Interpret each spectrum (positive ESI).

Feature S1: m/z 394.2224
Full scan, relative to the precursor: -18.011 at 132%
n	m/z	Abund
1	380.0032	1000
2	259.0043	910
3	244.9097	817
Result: Tentative composition C21H32NO6+. Another ion of the same compound would help confirm this. Observed at 2.3 min. Collision energy 23.

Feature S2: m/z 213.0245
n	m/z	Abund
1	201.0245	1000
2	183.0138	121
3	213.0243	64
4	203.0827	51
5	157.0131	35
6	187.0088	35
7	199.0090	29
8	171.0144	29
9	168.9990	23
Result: Precursor loses CH2O to 183.0138. Candidate ion formulas, none certain: C6H13O4S2+ (64% of fragment height); C9H10ClN2S+ (43% of fragment height). Top candidate: [M+H]+ of C6H12O4S2. Observed at 2.3 min. Collision energy 23.

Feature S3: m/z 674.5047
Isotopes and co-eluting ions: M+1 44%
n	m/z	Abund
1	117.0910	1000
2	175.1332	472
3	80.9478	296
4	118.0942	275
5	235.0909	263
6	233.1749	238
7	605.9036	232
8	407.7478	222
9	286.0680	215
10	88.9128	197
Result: [M+NH4]+ of C33H68O12, probably PPG (11), CC(O)COC(C)COC(C)COC(C)COC(C)COC(C)COC(C)COC(C)COC(C)COC(C)COC(C)CO. Observed at 2.3 min. Collision energy 23.
Peaks: 233.1749 = C12H25O4+; 175.1332 = C9H19O3+; 117.0910 = C6H13O2+
Ranked candidates for C33H68O12 [M+NH4]+: PPG (11), CC(O)COC(C)COC(C)COC(C)COC(C)COC(C)COC(C)COC(C)COC(C)COC(C)COC(C)CO, p=82%; not listed, p=18%

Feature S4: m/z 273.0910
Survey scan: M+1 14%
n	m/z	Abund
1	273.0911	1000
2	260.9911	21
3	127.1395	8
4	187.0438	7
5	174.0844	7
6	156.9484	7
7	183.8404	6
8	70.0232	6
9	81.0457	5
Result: Tentative composition C19H13O2+. This scan alone may not settle the call. Observed at 2.3 min. Collision energy 23.

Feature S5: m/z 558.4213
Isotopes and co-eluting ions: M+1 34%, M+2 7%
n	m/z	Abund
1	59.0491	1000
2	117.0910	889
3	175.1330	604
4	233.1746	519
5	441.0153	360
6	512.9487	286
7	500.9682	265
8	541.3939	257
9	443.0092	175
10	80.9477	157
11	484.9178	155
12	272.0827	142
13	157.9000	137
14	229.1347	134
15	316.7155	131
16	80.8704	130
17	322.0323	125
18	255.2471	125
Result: [M+NH4]+ of C27H56O10, probably PPG (9), CC(O)COC(C)COC(C)COC(C)COC(C)COC(C)COC(C)COC(C)COC(C)CO. This scan alone may not settle the call. Observed at 2.3 min. Collision energy 23.
Peaks: 541.3939 = C27H57O10+ (loss of NH3); 233.1746 = C12H25O4+; 175.1330 = C9H19O3+; 117.0910 = C6H13O2+; 59.0491 = C3H7O+
Ranked candidates for C27H56O10 [M+NH4]+: PPG (9), CC(O)COC(C)COC(C)COC(C)COC(C)COC(C)COC(C)COC(C)COC(C)CO, p=78%; not listed, p=22%

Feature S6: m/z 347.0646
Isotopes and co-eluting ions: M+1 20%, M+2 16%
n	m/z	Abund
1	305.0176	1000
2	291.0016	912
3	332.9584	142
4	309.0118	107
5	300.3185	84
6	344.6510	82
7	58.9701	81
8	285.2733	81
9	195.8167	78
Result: Precursor loses C3H6 to 305.0176, C4H8 to 291.0016. Candidate ion formulas, none certain: C18H20BrO2+ (48% of fragment height). Observed at 2.3 min. Collision energy 23.

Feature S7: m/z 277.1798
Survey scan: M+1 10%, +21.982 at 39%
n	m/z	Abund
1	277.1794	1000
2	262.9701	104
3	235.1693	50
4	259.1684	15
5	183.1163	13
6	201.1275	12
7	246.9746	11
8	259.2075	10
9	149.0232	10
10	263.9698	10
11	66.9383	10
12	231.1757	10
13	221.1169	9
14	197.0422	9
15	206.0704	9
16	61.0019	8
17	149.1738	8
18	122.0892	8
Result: Tentative composition C17H25O3+. This scan alone may not settle the call. Observed at 2.3 min. Collision energy 23.

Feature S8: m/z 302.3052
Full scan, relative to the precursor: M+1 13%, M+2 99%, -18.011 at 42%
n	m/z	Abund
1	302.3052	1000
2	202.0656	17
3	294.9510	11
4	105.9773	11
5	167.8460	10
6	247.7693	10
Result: Tentative composition C18H40NO2+. Observed at 2.3 min. Collision energy 23.

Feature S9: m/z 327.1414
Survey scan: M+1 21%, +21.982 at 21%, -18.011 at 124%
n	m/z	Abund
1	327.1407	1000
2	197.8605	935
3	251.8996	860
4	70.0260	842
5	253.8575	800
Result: Tentative composition C14H24NaO7+. This scan alone may not settle the call. Some main peaks are unassigned, so the spectrum may be mixed. Observed at 2.3 min. Collision energy 23.

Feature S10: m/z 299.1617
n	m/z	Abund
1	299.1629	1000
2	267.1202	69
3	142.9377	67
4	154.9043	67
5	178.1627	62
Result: Tentative composition C17H24NaO3+. Another ion of the same compound would help confirm this. The spectrum may be mixed. Observed at 2.3 min. Collision energy 23.

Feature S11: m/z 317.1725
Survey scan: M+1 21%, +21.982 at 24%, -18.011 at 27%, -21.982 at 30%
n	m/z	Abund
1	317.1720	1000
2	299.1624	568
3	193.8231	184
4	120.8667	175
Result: Tentative composition C17H26NaO4+. Observed at 2.3 min. Collision energy 23.
Peaks: 317.1720 = C17H26NaO4+ precursor; 299.1624 = C17H24NaO3+ (loss of H2O)

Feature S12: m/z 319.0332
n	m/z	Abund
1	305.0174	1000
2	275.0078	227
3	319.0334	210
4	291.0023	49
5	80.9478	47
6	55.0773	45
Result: Candidate ion formulas, none certain: C12H16ClN2O2S2+ (80% of fragment height). The spectrum may be mixed. Observed at 2.3 min. Collision energy 23.

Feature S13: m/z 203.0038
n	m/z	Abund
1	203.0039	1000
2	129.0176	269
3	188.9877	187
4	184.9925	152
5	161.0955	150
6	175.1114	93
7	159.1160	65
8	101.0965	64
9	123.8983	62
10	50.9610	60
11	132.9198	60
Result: Precursor loses H2O to 184.9925. Observed at 2.3 min. Collision energy 23.

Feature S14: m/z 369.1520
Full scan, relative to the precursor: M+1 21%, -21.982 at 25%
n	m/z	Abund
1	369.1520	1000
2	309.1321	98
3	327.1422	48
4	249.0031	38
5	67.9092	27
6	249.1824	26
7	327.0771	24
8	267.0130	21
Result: Likely formula C16H26O8 ([M+Na]+, ion C16H26NaO8+). Observed at 2.3 min. Collision energy 23.

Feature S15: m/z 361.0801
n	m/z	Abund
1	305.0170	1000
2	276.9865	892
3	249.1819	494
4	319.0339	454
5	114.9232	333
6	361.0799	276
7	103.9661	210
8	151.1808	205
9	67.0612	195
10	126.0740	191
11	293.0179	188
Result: Likely metal adduct ion. This scan alone may not settle the call. Observed at 2.3 min. Collision energy 23.

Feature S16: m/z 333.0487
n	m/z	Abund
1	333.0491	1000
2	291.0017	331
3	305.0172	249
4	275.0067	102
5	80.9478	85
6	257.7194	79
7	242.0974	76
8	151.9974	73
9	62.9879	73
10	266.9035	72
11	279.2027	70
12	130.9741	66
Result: Precursor loses C2H4 to 305.0172, C3H6 to 291.0017. The spectrum may be mixed. Observed at 2.4 min. Collision energy 23.

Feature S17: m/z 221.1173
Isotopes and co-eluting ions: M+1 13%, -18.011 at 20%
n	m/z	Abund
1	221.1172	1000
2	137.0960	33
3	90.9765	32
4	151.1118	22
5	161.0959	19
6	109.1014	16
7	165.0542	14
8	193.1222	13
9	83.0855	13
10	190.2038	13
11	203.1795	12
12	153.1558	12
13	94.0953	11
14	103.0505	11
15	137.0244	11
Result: Tentative composition C13H17O3+. Observed at 2.4 min. Collision energy 23.
Peaks: 221.1172 = C13H17O3+ precursor; 193.1222 = C12H17O2+ (loss of CO); 165.0542 = C9H9O3+ (loss of C4H8); 161.0959 = C11H13O+ (loss of C2H4O2); 151.1118 = C10H15O+ (loss of C3H2O2); 137.0960 = C9H13O+ (loss of C4H4O2); 109.1014 = C8H13+ (loss of C5H4O3); 83.0855 = C6H11+ (loss of C7H6O3)

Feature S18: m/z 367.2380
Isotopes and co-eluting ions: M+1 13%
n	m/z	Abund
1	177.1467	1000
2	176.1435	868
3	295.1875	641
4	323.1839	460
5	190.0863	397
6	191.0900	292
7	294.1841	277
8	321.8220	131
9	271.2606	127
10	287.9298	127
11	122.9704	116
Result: Tentative composition C23H31N2O2+. Some main peaks are unassigned, so the spectrum may be mixed. Observed at 2.4 min. Collision energy 23.

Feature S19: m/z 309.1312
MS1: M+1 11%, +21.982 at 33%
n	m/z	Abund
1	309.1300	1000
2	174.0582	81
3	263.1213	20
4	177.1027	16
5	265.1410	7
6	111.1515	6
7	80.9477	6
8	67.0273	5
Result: Tentative composition C14H22NaO6+. Possibly formed in the source. Observed at 2.4 min. Collision energy 23.

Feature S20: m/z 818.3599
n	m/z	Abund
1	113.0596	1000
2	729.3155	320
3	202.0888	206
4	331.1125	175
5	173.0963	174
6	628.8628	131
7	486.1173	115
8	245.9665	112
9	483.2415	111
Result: Tentative composition C41H56NO16+. Observed at 2.4 min. Collision energy 23.
Peaks: 729.3155 = C41H47NO11+•; 483.2415 = C31H33NO4+•; 331.1125 = C25H15O+; 173.0963 = C12H13O+; 113.0596 = C6H9O2+

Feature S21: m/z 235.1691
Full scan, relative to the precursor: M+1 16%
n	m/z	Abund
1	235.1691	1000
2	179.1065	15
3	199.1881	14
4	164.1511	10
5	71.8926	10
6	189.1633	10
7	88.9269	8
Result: Tentative composition C15H23O2+. Observed at 2.4 min. Collision energy 23.

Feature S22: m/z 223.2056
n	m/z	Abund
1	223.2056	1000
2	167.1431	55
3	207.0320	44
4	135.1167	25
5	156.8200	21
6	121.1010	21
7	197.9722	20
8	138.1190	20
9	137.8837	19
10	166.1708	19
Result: Tentatively nerolidol, C=CC(C)(O)CCC=C(C)CCC=C(C)C (C15H26O, [M+H]+). The spectrum may be mixed. Observed at 2.4 min. Collision energy 23.

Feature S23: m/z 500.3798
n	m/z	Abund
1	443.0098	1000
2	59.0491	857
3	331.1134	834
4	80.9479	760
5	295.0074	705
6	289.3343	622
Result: Tentative composition C24H54NO9+. This scan alone may not settle the call. Observed at 2.4 min. Collision energy 23.

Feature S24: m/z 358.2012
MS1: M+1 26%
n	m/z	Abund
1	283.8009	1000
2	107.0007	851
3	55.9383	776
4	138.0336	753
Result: Tentative composition C21H28NO4+. Observed at 2.4 min. Collision energy 23.

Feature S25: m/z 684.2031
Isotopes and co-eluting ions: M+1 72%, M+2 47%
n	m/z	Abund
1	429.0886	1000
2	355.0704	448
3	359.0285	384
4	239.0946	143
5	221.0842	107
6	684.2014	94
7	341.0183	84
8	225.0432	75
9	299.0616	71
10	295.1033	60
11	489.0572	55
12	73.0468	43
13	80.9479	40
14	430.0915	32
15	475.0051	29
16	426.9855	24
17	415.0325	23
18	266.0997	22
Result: Likely siloxane background ion. Observed at 2.4 min. Collision energy 23.

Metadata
Organism or sample type: Homo sapiens
Mass spectrometer: Thermo Orbitrap Exploris 240
Preparation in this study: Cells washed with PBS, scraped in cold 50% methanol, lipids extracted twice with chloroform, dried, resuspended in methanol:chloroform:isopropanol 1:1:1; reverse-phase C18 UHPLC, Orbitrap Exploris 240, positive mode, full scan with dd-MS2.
Run details: strain: HFF-hTERT fibroblasts; treatment: HCMV infection (TB40/E-GFP); material: cultured fibroblast cells; time: 72 hours post infection
Project: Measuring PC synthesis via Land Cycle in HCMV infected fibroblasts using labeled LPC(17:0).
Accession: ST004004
